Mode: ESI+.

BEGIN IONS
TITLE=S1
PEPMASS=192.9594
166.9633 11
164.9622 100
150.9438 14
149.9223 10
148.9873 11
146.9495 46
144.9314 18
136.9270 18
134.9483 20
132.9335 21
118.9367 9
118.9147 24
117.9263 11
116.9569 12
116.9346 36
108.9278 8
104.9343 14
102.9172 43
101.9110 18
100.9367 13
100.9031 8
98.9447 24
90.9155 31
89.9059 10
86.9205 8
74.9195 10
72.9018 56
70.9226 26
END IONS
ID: Reads as inorganic or metal-containing ion. (p = 0.80). RT = 9.5 min

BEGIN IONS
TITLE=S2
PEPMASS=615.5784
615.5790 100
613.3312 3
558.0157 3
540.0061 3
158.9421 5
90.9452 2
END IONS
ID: Reads as inorganic or metal-containing ion. This scan alone may not settle the call. (p = 0.78). RT = 9.0 min

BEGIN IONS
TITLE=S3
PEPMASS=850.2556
503.1008 5
446.1097 5
445.1140 4 C22H21O10+
431.0848 5
430.0735 5
429.0818 20 C21H17O10+
415.0295 5 C19H11O11+
374.0836 5
373.0885 10
372.0968 8
371.0926 33 C23H15O5+
361.0163 5
360.0200 9 C12H10NO12+
359.0206 34
357.0597 17 C18H13O8+
356.0621 39
355.0602 100
341.0087 7
301.0511 4
300.0501 13 C15H10NO6+
299.0513 38
297.0701 6
284.9959 20 C6H7NO12+•
281.0399 6
225.0286 9
223.0466 29 C10H9NO5+•
167.0318 8
149.0219 5
END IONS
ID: Tentative composition C42H44NO18+. This ion alone may not settle the call. (p = 0.78). RT = 7.7 min

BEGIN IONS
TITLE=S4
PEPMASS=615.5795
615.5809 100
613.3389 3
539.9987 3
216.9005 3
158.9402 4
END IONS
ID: Reads as inorganic or metal-containing ion. This scan alone may not settle the call. (p = 0.78). RT = 9.0 min

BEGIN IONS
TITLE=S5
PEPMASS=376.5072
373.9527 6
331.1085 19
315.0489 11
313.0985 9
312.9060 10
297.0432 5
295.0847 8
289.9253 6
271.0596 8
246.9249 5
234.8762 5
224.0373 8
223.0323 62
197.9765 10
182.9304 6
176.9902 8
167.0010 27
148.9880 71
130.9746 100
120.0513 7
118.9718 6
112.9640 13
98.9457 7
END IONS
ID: Reads as inorganic or metal-containing ion. This scan alone may not settle the call. (p = 0.78). RT = 9.5 min

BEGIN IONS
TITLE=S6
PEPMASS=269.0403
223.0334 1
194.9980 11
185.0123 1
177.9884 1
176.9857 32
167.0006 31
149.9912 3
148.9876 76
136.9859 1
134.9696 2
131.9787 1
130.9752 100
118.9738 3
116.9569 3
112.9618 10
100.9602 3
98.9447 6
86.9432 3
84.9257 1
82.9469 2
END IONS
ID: Reads as inorganic or metal-containing ion. (p = 0.80). RT = 9.5 min

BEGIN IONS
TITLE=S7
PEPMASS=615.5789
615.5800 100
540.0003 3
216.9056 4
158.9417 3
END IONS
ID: Reads as inorganic or metal-containing ion. (p = 0.80). RT = 9.0 min

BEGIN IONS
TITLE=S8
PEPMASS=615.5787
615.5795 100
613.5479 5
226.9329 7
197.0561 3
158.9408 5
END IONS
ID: Reads as inorganic or metal-containing ion. (p = 0.65). RT = 8.9 min

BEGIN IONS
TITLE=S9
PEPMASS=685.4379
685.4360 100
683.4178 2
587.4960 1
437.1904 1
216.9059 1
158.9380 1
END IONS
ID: Composition C42H63NaO4P+; not identified further. This ion alone may not settle the call. RT = 8.2 min

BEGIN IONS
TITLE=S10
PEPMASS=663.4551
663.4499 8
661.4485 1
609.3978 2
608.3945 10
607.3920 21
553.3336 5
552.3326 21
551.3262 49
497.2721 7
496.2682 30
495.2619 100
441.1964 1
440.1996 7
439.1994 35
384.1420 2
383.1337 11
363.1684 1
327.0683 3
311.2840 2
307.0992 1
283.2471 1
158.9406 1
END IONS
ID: Composition C42H64O4P+; not identified further. This scan alone may not settle the call. RT = 8.3 min

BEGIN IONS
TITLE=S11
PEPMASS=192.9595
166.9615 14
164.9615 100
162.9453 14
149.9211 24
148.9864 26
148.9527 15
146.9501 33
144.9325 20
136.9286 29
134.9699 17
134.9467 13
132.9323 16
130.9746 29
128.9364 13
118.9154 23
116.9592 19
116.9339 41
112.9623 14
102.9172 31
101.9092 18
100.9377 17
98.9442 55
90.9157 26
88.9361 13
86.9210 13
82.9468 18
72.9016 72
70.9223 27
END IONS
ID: Reads as inorganic or metal-containing ion. (p = 0.80). RT = 9.5 min

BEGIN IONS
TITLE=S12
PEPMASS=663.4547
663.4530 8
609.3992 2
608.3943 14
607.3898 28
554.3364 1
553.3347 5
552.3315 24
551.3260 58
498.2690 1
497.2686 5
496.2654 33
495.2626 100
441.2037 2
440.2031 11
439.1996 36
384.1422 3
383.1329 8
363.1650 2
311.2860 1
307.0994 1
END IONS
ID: Composition C42H64O4P+; not identified further. This scan alone may not settle the call. RT = 8.4 min

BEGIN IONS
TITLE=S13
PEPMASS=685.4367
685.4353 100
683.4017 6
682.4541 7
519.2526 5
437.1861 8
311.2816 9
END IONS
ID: Tentative composition C42H63NaO4P+. This ion alone may not settle the call. RT = 8.1 min

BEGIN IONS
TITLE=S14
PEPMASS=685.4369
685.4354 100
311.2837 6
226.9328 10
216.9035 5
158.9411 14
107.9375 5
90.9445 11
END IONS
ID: Tentative composition C42H63NaO4P+. This ion alone may not settle the call. RT = 9.1 min

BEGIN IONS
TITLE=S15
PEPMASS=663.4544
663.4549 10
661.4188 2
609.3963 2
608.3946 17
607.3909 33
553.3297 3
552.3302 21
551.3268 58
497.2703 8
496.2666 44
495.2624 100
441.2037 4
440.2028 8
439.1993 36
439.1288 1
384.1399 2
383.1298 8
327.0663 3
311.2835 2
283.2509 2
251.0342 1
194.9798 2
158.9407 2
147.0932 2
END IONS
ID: Composition C42H64O4P+; not identified further. This scan alone may not settle the call. RT = 8.3 min

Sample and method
Organism: Micrococcus sp.
Instrument: impact HD
Medium: TSB
Material: culture extract of skin isolate
Extract: SPE HLB, 100% MeOH elution
Setting: human skin isolate
Title: Human Skin Microbiome Isolates
MassIVE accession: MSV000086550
